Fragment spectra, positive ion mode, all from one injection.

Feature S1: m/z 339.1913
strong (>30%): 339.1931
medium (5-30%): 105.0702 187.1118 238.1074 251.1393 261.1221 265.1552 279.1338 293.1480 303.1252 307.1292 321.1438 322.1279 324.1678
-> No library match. Formula: undetermined. Small ions: 105.0702 C8H9+. tR 3.7 min.

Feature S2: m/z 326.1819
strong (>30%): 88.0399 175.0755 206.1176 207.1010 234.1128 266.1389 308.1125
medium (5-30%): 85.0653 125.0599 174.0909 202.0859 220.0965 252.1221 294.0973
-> Reads as calcium adduct ion (CaC16H32NOS+). Confidence 0.56. tR 3.7 min.

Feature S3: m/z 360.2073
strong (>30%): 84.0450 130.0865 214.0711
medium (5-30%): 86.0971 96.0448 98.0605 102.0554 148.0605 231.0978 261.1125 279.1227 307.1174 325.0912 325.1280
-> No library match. Formula: undetermined. Small ions: 130.0865 C6H12NO2+, 102.0554 C4H8NO2+, 98.0605 C5H8NO+, 96.0448 C5H6NO+, 86.0971 C5H12N+, 84.0450 C4H6NO+. tR 3.7 min.

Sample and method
Source given for the study: environmental samples
Instrument: Q Exactive
Preparation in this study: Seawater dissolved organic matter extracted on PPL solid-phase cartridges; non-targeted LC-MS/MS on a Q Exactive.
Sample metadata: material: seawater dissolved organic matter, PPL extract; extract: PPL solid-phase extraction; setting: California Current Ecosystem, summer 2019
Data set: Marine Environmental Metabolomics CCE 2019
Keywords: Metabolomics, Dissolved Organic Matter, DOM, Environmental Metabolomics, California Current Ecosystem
